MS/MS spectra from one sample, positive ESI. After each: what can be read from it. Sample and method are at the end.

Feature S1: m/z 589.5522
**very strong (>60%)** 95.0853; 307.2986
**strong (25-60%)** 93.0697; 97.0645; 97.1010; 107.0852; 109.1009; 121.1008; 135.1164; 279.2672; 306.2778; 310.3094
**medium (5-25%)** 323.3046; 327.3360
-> Tentative composition C39H73O3+. Estimated probability 0.59. Elutes at 59.9 min.
Fragment ions: 307.2986 = C21H39O+; 279.2672 = C19H35O+; 135.1164 = C10H15+; 121.1008 = C9H13+; 109.1009 = C8H13+; 107.0852 = C8H11+; 97.1010 = C7H13+; 97.0645 = C6H9O+; 95.0853 = C7H11+; 93.0697 = C7H9+

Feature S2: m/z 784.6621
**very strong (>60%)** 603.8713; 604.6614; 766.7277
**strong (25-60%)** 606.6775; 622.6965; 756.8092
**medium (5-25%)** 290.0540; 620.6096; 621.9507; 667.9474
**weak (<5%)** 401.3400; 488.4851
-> Tentative composition C46H90NO8+. A better scan would help confirm this. Some main peaks are unassigned, so the spectrum may be mixed. Elutes at 61.0 min.

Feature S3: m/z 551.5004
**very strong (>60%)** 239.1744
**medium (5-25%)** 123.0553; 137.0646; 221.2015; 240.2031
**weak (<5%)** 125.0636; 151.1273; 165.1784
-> Composition C35H67O4+; not identified further. A better scan would help confirm this. Elutes at 60.8 min.

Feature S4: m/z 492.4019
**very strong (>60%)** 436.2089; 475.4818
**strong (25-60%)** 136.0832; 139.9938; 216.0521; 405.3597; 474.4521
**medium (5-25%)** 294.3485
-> Tentative composition C30H54NO4+. A better scan would help confirm this. Some main peaks are unassigned, so the spectrum may be mixed. Elutes at 60.5 min.

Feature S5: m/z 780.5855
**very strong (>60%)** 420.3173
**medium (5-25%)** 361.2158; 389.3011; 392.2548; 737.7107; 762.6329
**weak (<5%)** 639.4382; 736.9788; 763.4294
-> Tentative composition C45H83NO7P+. Elutes at 60.6 min.

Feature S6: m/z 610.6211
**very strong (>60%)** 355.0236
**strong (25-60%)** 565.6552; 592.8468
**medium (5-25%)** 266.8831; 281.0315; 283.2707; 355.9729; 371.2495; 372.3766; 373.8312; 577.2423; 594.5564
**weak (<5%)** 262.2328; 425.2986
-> Reads as siloxane background ion. A better scan would help confirm this. Estimated probability 0.93. Elutes at 60.0 min.

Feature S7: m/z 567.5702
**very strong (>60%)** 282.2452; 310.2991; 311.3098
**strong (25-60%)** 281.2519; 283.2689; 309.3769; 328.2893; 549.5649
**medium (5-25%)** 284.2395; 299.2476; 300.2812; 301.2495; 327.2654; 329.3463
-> Tentative composition C36H73N2O2+. What was isolated is the M+2 isotope of that ion. Elutes at 60.1 min.

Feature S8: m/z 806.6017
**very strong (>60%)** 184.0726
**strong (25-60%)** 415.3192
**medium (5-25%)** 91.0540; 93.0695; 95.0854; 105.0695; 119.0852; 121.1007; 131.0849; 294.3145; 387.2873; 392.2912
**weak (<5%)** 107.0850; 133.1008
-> Tentative composition C47H85NO7P+. Estimated probability 0.69. Elutes at 60.8 min.
Fragment ions: 415.3192 = C27H43O3+; 392.2912 = C20H43NO4P+; 387.2873 = C25H39O3+; 294.3145 = C20H40N+; 184.0726 = C5H15NO4P+; 133.1008 = C10H13+; 131.0849 = C10H11+; 121.1007 = C9H13+; 119.0852 = C9H11+; 107.0850 = C8H11+; 105.0695 = C8H9+; 95.0854 = C7H11+; 93.0695 = C7H9+; 91.0540 = C7H7+

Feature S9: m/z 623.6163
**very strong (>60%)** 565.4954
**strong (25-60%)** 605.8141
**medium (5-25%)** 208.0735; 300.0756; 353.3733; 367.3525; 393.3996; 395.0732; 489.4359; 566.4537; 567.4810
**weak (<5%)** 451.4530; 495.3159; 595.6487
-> Reads as inorganic or metal-containing ion. A better scan would help confirm this. Estimated probability 0.78. Elutes at 60.0 min.

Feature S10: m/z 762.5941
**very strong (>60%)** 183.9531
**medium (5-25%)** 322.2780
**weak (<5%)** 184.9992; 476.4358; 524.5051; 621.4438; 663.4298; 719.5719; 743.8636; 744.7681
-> Tentative composition C42H85NO8P+. A better scan would help confirm this. Elutes at 60.7 min.

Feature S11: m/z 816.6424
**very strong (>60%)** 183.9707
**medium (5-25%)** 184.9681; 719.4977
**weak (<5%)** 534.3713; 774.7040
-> Tentative composition C46H91NO8P+. A better scan would help confirm this. Some main peaks are unassigned, so the spectrum may be mixed. Elutes at 60.7 min.

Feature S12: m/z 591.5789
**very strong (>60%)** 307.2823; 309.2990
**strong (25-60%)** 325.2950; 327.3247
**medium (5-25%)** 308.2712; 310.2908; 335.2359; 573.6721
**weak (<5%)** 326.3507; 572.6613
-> Tentative composition C38H75N2O2+. A better scan would help confirm this. Some main peaks are unassigned, so the spectrum may be mixed. Elutes at 60.7 min.

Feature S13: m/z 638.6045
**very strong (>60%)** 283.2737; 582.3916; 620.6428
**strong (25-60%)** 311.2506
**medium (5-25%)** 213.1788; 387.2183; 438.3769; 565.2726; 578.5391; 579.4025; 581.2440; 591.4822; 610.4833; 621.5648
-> Tentative composition C40H80NO4+. Some main peaks are unassigned, so the spectrum may be mixed. Elutes at 60.4 min.

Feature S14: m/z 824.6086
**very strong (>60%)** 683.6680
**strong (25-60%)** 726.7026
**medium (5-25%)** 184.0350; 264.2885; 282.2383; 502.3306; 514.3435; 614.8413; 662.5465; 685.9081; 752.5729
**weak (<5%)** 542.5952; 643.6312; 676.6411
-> Tentative composition C47H87NO8P+. A better scan would help confirm this. Elutes at 60.0 min.

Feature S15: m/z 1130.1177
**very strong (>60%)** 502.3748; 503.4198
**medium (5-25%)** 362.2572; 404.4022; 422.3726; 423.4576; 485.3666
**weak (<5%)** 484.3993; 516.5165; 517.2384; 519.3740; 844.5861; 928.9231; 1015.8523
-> Tentative composition C72H145N4O4+. This ion alone may not settle the call. Elutes at 60.2 min.

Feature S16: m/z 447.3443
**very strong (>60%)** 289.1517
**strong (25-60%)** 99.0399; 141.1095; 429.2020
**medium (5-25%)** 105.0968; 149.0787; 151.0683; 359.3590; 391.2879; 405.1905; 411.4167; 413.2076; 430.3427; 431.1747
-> Tentative composition C28H47O4+. A better scan would help confirm this. Elutes at 60.9 min.

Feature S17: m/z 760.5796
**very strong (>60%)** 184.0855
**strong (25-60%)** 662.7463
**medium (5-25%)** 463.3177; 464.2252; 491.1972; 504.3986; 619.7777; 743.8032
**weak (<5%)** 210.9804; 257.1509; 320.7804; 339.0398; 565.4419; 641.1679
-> Tentative composition C42H83NO8P+. Estimated probability 0.58. Elutes at 60.5 min.
Fragment ions: 463.3177 = C24H48O6P+

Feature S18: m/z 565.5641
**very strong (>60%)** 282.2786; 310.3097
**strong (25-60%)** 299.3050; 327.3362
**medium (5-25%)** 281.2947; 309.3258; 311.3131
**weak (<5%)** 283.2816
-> Likely N-[2-(hexadecanoylamino)ethyl]octadecanamide, CCCCCCCCCCCCCCCCCC(=O)NCCNC(=O)CCCCCCCCCCCCCCC or a close isomer (C36H72N2O2, [M+H]+). Likely class: Fatty Acyls. Estimated probability 0.73. Elutes at 59.9 min.
Structure candidates for C36H72N2O2 [M+H]+, most likely first: N-[2-(hexadecanoylamino)ethyl]octadecanamide, CCCCCCCCCCCCCCCCCC(=O)NCCNC(=O)CCCCCCCCCCCCCCC (0.73); other (0.27)
Fragment ions: 327.3362 = C20H43N2O+; 310.3097 = C20H40NO+; 309.3258 = C20H41N2+; 299.3050 = C18H39N2O+; 282.2786 = C18H36NO+; 281.2947 = C18H37N2+

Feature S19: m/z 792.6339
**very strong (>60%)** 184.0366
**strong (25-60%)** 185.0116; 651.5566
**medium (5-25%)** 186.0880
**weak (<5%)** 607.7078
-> Tentative composition C44H89NO8P+. What was isolated is the M+2 isotope of that ion. Estimated probability 0.55. Elutes at 59.9 min.

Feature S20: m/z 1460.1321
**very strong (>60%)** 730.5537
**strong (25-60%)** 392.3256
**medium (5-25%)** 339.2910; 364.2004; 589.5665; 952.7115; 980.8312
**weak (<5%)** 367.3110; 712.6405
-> Tentative composition C82H161N2O14P2+. This ion alone may not settle the call. Some main peaks are unassigned, so the spectrum may be mixed. Elutes at 59.9 min.

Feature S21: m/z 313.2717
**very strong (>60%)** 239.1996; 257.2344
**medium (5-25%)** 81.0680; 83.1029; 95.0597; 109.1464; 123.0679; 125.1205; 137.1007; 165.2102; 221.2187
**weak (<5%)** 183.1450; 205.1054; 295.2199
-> Composition C19H37O3+; not identified further. A better scan would help confirm this. Some main peaks are unassigned, so the spectrum may be mixed. Elutes at 60.8 min.

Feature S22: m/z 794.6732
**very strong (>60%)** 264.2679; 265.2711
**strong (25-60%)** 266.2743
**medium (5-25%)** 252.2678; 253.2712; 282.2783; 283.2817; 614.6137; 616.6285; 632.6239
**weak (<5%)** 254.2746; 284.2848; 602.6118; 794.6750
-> Composition C48H90NO7+; not identified further. What was isolated is the M+2 isotope of that ion. Elutes at 60.9 min.

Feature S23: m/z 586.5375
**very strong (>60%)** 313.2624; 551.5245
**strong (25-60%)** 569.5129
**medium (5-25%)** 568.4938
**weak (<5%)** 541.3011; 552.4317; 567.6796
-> Tentative composition C35H72NO5+. Estimated probability 0.72. Elutes at 60.7 min.
Fragment ions: 569.5129 = C35H69O5+ (loss of NH3)

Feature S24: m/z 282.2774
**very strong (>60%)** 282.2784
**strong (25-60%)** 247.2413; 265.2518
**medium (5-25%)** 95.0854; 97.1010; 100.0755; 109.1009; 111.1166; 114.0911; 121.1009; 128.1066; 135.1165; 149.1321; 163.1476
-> A weak lead: FA 18:1 amide, C18H35NO, [M+H]+. Estimated probability 0.51. Elutes at 60.6 min.
Fragment ions: 282.2784 = precursor; 265.2518 = C18H33O+ (loss of NH3); 247.2413 = C18H31+ (loss of H2O + NH3); 149.1321 = C11H17+; 135.1165 = C10H15+; 128.1066 = C7H14NO+; 121.1009 = C9H13+; 114.0911 = C6H12NO+; 111.1166 = C8H15+; 109.1009 = C8H13+; 100.0755 = C5H10NO+; 97.1010 = C7H13+; 95.0854 = C7H11+

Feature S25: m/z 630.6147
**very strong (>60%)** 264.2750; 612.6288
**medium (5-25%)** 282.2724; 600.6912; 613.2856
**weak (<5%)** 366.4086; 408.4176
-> Tentative composition C42H80NO2+. A better scan would help confirm this. Some main peaks are unassigned, so the spectrum may be mixed. Elutes at 60.9 min.

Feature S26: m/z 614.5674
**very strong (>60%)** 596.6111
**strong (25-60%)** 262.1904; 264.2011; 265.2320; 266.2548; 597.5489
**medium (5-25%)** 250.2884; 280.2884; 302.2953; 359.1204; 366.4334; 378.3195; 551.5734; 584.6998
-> Tentative composition C37H76NO5+. Elutes at 60.8 min.

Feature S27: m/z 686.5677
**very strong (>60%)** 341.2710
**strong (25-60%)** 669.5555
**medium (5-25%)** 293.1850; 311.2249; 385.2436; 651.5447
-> Tentative composition C43H76NO5+. A better scan would help confirm this. Estimated probability 0.73. Elutes at 60.9 min.
Fragment ions: 341.2710 = C23H35NO+•; 311.2249 = C21H29NO+•

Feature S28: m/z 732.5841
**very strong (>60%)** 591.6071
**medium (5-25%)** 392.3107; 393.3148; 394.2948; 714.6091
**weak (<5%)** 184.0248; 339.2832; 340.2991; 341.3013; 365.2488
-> Tentative composition C41H83NO7P+. A better scan would help confirm this. Estimated probability 0.79. Elutes at 60.8 min.
Fragment ions: 591.6071 = C40H79O2+; 394.2948 = C23H40NO4+; 393.3148 = C28H41O+

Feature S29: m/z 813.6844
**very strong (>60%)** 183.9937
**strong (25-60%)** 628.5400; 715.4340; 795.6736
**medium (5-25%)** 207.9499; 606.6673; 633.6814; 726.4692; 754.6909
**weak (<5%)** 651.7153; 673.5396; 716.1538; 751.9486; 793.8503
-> Tentative composition C47H94N2O6P+. A better scan would help confirm this. Elutes at 61.0 min.

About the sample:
Source: Mus musculus
Instrument: LTQ Orbitrap Velos
Study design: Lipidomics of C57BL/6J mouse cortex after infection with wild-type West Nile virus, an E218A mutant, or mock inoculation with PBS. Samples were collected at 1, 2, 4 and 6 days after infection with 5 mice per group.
Sample: time: 4 days; strain: C57BL/6J; method: LC-MS/MS lipidomics, positive mode, C18 150 mm; extract: MPLEx chloroform/methanol, lipid phase; material: brain cortex; treatment: mock (PBS)
Dataset: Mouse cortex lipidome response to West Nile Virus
Keywords: omics, lipidomics, WNV
